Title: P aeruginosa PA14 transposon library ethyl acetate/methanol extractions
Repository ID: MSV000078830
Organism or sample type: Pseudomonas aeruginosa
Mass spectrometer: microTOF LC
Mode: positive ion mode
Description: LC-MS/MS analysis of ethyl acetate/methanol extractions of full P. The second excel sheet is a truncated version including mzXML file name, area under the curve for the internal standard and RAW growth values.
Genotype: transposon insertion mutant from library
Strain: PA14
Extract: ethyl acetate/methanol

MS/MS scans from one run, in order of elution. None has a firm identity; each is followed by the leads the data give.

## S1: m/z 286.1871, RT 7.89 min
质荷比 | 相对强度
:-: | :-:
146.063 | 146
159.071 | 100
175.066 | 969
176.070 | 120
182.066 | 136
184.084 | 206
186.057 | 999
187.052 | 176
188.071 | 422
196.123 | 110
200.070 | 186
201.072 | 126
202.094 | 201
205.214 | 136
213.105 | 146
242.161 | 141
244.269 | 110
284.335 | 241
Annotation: Reads as calcium adduct ion (CaC17H28N+). This scan alone may not settle the call. Confidence 0.68.

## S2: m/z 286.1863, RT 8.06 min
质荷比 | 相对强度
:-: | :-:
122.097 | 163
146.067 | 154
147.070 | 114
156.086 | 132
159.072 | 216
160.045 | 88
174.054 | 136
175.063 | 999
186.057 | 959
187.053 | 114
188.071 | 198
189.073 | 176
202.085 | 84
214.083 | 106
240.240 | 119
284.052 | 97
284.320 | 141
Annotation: Reads as calcium adduct ion (CaC17H28N+). This scan alone may not settle the call. Confidence 0.67.

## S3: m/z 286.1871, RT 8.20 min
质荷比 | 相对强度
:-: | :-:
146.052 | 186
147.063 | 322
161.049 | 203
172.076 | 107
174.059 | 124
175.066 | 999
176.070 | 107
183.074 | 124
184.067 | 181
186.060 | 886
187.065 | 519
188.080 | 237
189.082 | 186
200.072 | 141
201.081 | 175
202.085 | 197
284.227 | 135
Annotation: Reads as calcium adduct ion (CaC17H28N+). This scan alone may not settle the call. Confidence 0.68.

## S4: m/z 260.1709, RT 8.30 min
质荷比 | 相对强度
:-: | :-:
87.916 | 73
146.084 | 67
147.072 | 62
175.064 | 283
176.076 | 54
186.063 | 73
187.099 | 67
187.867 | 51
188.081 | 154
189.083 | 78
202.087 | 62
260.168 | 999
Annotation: Reads as calcium adduct ion (CaC15H26N+). This scan alone may not settle the call. Confidence 0.69.

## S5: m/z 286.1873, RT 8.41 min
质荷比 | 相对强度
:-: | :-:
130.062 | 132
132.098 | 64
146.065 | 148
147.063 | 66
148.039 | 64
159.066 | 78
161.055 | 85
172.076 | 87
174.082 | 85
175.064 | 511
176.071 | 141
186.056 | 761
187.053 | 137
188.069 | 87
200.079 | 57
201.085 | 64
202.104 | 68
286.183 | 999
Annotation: Reads as calcium adduct ion (CaC17H28N+). This scan alone may not settle the call. Confidence 0.67.

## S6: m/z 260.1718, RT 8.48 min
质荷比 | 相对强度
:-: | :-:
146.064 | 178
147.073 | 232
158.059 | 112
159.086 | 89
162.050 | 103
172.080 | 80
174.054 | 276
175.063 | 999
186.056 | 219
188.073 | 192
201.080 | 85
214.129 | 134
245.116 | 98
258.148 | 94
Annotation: Reads as calcium adduct ion (CaC15H26N+). This scan alone may not settle the call. Confidence 0.57.

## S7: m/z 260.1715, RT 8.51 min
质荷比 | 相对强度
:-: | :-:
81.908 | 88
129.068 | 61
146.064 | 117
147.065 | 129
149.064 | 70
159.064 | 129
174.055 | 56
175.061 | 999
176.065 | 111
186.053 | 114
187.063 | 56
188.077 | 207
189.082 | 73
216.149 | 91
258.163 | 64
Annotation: Reads as calcium adduct ion (CaC15H26N+). This scan alone may not settle the call. Confidence 0.67.

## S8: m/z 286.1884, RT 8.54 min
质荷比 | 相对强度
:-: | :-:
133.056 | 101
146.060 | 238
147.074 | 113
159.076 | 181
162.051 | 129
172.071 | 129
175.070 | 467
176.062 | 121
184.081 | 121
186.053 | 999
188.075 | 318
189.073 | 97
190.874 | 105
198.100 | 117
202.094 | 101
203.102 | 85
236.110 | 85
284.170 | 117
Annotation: Reads as calcium adduct ion (CaC17H28N+). This scan alone may not settle the call. Confidence 0.77.

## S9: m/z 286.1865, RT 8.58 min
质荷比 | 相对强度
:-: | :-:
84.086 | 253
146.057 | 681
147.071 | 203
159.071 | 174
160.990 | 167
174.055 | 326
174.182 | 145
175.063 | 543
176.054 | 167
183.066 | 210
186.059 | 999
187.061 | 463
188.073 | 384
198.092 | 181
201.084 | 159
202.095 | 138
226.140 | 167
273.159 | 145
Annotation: Reads as calcium adduct ion (CaC17H28N+). This scan alone may not settle the call. Confidence 0.67.
